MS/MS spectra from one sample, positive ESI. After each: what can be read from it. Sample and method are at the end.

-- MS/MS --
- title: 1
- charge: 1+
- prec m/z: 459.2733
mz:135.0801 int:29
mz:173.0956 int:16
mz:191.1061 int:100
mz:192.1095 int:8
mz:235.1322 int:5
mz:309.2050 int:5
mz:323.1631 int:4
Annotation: [M+H]+ of C27H38O6, probably CCCCOCCOCC(O)COc1ccc(C(C)(C)c2ccc(OCC3CO3)cc2)cc1. Class: Benzene and substituted derivatives. RT = 6.7 min.
Peak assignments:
  309.2050: C18H29O4+ (C9H10O2 lost)
  235.1322: C14H19O3+
  191.1061: C12H15O2+
  173.0956: C12H13O+
  135.0801: C9H11O+
Chance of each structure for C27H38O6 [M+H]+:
  CCCCOCCOCC(O)COc1ccc(C(C)(C)c2ccc(OCC3CO3)cc2)cc1, p=71%
  something else, p=29%

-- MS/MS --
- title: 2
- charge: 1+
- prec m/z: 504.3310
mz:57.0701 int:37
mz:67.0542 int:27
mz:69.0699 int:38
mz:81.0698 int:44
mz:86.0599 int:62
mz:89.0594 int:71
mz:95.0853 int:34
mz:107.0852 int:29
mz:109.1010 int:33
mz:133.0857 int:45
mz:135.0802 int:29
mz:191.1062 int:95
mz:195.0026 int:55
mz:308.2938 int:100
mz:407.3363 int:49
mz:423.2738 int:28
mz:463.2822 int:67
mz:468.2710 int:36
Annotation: Ion formula probably C29H46NO6+. A better scan would help confirm this. RT = 6.7 min.
Peak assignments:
  423.2738: C24H39O6+ (C5H7N lost)
  308.2938: C20H38NO+ (C9H8O5 lost)
  191.1062: C12H15O2+
  135.0802: C9H11O+
  109.1010: C8H13+
  107.0852: C8H11+
  95.0853: C7H11+
  86.0599: C4H8NO+
  81.0698: C6H9+
  69.0699: C5H9+
  67.0542: C5H7+
  57.0701: C4H9+

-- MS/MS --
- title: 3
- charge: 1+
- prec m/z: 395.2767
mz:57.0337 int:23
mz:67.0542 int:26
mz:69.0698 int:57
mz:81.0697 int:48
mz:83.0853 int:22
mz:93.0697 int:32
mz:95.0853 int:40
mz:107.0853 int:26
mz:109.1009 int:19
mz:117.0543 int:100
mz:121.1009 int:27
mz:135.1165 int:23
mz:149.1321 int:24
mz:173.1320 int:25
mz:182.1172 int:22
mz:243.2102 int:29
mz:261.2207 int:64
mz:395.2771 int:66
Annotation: Ion C23H39O5+, likely [M+H]+ of C23H38O5; structure open. Class: Glycerolipids. RT = 6.8 min.
Peak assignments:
  395.2771: C23H39O5+ precursor
  261.2207: C18H29O+ (C5H10O4 lost)
  243.2102: C18H27+ (C5H12O5 lost)
  173.1320: C13H17+
  149.1321: C11H17+
  135.1165: C10H15+
  121.1009: C9H13+
  117.0543: C5H9O3+
  109.1009: C8H13+
  107.0853: C8H11+
  95.0853: C7H11+
  93.0697: C7H9+
  83.0853: C6H11+
  81.0697: C6H9+
  69.0698: C5H9+
  67.0542: C5H7+
  57.0337: C3H5O+

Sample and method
Species: Alternaria
MS platform: Q Exactive
Preparation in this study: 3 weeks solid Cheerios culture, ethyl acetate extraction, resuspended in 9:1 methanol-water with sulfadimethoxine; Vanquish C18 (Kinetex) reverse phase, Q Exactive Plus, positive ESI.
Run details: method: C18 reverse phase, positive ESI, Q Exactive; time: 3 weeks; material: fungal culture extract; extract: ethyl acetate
Dataset: Chemical and Genetic Fungal Diversity
Tags: LCMS, ALTERNARIA
MassIVE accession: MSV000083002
